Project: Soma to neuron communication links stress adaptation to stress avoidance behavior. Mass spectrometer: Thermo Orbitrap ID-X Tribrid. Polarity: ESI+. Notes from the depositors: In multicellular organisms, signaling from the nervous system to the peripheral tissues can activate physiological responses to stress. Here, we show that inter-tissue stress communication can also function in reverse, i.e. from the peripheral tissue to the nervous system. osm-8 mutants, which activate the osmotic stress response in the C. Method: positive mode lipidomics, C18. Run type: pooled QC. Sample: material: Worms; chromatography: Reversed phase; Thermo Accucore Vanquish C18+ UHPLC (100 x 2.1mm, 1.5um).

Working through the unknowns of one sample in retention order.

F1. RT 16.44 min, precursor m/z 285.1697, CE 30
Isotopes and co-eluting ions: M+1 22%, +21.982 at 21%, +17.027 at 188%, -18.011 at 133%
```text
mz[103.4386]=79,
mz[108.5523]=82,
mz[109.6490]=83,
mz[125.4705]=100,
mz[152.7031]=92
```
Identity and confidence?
Ion formula probably C15H25O5+. Another ion of the same compound would help confirm this. Much of the strong signal is not assigned to this ion.

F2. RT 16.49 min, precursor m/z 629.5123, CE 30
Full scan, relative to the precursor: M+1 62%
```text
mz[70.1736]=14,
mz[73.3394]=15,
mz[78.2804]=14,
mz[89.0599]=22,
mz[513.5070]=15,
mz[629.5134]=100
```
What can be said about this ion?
Composition C38H70NaO5+; not identified further. Another ion of the same compound would help confirm this.

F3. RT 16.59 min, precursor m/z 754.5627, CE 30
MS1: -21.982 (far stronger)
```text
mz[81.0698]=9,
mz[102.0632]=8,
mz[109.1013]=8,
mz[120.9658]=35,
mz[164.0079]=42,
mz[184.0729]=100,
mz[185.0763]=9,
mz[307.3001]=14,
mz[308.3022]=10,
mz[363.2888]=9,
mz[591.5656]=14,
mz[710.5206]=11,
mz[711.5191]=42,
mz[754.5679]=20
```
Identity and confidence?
Low-mass fragments fit 109.1013 C8H13+, 81.0698 C6H9+. Formula: undetermined. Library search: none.

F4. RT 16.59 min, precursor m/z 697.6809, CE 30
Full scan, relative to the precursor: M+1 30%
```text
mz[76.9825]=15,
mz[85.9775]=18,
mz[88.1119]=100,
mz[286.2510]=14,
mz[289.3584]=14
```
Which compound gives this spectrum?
Low-mass fragments fit 88.1119 C5H14N+. Formula candidates: C43H89N2O4+ (39% of fragment height). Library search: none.

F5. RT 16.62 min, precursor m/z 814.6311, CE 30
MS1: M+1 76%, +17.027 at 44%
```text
mz[184.0730]=100 C5H15NO4P+,
mz[309.7717]=10,
mz[493.3187]=9,
mz[645.5806]=15 C42H77O4+
```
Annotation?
C46H89NO8P+; most likely C46H88NO8P as [M+H]+. No structure assigned. Likely class: Glycerophospholipids. Confidence 0.87.

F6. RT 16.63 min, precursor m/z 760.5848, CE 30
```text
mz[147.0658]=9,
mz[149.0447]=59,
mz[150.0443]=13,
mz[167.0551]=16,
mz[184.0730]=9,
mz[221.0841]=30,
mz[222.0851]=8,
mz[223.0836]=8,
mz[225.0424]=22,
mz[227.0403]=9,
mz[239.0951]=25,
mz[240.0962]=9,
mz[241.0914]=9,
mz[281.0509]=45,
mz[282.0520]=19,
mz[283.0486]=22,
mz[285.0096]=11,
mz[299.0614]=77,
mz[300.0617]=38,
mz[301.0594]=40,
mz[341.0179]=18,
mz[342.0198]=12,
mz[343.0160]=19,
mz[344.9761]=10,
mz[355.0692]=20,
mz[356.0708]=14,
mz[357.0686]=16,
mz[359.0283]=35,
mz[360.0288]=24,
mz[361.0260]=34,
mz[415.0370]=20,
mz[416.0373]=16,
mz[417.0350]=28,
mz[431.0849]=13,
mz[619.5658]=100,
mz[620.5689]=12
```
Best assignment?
Mass differences fit C2H8NO4P to 619.5658. Low-mass fragments fit 147.0658 C7H7N4+. Formula: undetermined. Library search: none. The spectrum may be mixed.

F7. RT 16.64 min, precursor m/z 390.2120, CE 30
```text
mz[57.0698]=10 C4H9+,
mz[70.0181]=5,
mz[71.0854]=13 C5H11+,
mz[74.0962]=5,
mz[88.1120]=15,
mz[101.0592]=5 C5H9O2+,
mz[102.1278]=4,
mz[149.0232]=100 C8H5O3+,
mz[167.0332]=8 C8H7O4+,
mz[169.0867]=6,
mz[313.7332]=5,
mz[379.7234]=5
```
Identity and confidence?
Ion formula probably C18H32NO8+. The call may need more than this one scan. Confidence 0.68. The spectrum may be mixed.

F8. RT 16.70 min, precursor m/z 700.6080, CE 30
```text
mz[102.5413]=38,
mz[113.0597]=100 C6H9O2+,
mz[168.3224]=36,
mz[173.0809]=38 C8H13O4+,
mz[302.8695]=38
```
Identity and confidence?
C41H82NO7+; most likely C41H78O7 as [M+NH4]+. No structure assigned. A better scan would help confirm this. Confidence 0.86. The spectrum may be mixed.
